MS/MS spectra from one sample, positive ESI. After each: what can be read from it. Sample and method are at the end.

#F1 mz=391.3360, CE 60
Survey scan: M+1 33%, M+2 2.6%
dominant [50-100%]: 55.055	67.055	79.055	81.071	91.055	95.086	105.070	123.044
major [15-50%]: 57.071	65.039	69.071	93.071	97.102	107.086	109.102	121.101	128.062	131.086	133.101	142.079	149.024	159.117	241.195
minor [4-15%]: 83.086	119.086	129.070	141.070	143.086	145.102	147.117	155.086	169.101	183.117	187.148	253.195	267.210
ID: By mass alone: 145.102 C11H13+, 143.086 C11H11+, 141.070 C11H9+, 133.101 C10H13+, 131.086 C10H11+, 123.044 C7H7O2+, 121.101 C9H13+, 119.086 C9H11+, 109.102 C8H13+, 107.086 C8H11+, 105.070 C8H9+, 97.102 C7H13+, 95.086 C7H11+, 93.071 C7H9+, 91.055 C7H7+, 83.086 C6H11+, 81.071 C6H9+, 79.055 C6H7+, 69.071 C5H9+, 67.055 C5H7+, 65.039 C5H5+. Often a marker: 91.055 (benzyl or tropylium); isomers are possible. tR 8.2 min.

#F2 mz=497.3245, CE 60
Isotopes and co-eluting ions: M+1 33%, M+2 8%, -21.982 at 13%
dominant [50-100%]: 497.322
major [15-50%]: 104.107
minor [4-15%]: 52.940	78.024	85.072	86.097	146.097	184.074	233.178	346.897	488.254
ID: By mass alone: 146.097 C10H12N+, 104.107 C5H14NO+, 86.097 C5H12N+. Often a marker: 104.107 (choline); isomers are possible. tR 8.4 min.

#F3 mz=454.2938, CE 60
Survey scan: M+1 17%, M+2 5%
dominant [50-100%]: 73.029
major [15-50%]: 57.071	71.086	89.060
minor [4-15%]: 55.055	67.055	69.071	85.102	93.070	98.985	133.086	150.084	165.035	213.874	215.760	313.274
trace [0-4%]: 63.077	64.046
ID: By mass alone: 133.086 C6H13O3+, 89.060 C4H9O2+, 85.102 C6H13+, 73.029 C3H5O2+, 71.086 C5H11+, 69.071 C5H9+, 67.055 C5H7+. Often a marker: 89.060 (polyethylene glycol unit); isomers are possible. tR 8.4 min.

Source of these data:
Species: Rattus norvegicus
Mass spectrometer: Thermo Q Exactive Orbitrap
Treatment: normal saline (control)
Health: healthy control
Material: feces
Sample: chromatography: Reversed phase; ACQUITY UPLC HSS T3 (100 x 2.1mm, 1.8um); sample source: normal saline; duration: 2 weeks
Title: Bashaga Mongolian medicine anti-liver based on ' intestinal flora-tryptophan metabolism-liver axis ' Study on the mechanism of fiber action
